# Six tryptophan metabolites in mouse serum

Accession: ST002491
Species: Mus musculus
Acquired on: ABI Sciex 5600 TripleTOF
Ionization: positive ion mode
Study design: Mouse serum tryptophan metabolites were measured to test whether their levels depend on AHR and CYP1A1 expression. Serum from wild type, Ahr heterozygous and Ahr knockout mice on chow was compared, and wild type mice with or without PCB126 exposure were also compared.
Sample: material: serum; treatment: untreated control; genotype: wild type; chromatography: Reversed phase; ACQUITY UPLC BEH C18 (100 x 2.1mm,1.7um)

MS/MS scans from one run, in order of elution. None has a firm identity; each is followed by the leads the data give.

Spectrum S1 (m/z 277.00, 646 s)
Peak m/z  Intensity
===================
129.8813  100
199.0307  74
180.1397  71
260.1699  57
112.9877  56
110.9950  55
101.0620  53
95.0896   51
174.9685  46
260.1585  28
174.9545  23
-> Likely inorganic or metal-containing ion. A better scan would help confirm this.

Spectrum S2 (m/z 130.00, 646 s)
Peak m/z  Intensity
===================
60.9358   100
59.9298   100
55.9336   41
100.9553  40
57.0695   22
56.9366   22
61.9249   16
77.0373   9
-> Likely inorganic or metal-containing ion.

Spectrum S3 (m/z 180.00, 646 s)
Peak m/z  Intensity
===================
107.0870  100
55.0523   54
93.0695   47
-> Likely inorganic or metal-containing ion. A better scan would help confirm this.

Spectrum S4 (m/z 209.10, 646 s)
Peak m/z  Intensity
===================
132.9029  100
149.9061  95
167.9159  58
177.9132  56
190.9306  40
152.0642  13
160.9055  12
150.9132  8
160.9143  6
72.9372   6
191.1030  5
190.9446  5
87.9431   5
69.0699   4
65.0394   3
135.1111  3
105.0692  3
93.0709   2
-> Likely inorganic or metal-containing ion.

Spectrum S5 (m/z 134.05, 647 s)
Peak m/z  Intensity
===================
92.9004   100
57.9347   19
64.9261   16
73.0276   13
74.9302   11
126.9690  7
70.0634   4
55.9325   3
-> Likely inorganic or metal-containing ion. A better scan would help confirm this.

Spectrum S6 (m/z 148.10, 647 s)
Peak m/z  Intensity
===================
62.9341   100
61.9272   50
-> Likely inorganic or metal-containing ion. A better scan would help confirm this.

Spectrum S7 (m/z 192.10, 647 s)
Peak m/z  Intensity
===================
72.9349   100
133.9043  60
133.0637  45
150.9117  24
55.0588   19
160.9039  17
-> Likely inorganic or metal-containing ion. A better scan would help confirm this.

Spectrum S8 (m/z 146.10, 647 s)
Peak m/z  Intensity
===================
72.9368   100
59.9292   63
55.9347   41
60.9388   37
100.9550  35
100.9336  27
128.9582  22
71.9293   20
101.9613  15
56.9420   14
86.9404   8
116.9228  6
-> Likely inorganic or metal-containing ion.
